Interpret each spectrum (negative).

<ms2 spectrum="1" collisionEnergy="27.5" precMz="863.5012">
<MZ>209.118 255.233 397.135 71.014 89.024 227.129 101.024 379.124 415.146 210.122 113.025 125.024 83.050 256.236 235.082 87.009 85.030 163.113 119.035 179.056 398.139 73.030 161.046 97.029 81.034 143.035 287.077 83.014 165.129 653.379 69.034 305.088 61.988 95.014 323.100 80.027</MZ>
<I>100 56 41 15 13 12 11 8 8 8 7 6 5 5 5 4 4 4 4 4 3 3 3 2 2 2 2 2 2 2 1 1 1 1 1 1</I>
<assignment>"C12H17O3-" "C16H31O2-" "C15H25O12-" "C3H3O2-" "C3H5O3-" "C12H19O4-" "C4H5O3-" "C15H23O11-" "C15H27O13-" "" "C5H5O3-" "C6H5O3-" "C5H7O-" "" "C9H15O7-" "C3H3O3-" "C4H5O2-" "" "" "" "" "" "" "" "" "" "" "" "" "" "" "" "" "" "" ""</assignment>
</ms2>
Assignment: Tentative composition C43H75O17-.

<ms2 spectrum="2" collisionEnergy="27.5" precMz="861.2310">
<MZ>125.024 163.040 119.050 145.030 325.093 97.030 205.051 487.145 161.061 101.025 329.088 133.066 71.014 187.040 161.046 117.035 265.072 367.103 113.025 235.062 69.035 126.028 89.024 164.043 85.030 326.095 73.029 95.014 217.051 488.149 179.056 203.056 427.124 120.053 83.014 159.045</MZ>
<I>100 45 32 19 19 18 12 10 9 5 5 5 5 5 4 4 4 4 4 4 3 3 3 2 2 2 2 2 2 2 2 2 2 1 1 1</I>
<assignment>"C6H5O3-" "C9H7O3-" "C8H7O-" "C9H5O2-" "C15H17O8-" "C5H5O2-" "C11H9O4-" "" "C10H9O2-" "C4H5O3-" "C14H17O9-" "C9H9O-" "C3H3O2-" "C11H7O3-" "C6H9O5-" "C8H5O-" "C13H13O6-" "" "" "" "" "" "" "" "" "" "" "" "" "" "" "" "" "" "" ""</assignment>
</ms2>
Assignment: Tentative composition C36H45O24-.

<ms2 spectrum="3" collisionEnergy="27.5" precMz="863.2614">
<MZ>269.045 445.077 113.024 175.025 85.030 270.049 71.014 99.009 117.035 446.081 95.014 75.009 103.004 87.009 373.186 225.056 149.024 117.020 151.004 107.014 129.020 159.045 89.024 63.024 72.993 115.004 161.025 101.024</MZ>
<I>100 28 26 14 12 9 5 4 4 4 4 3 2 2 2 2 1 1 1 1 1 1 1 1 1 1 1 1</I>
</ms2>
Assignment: Small ions: 113.024 C5H5O3-, 85.030 C4H5O2-. Commonly read as 113.024 (hexuronic acid or hexose fragment), though other structures fit.

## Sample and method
Species named by the depositors: Perilla frutescens
Mass spectrometer: Q Exactive
Study: Reference metabolome of Perilla frutescens, several tissues, redundant spectra removed
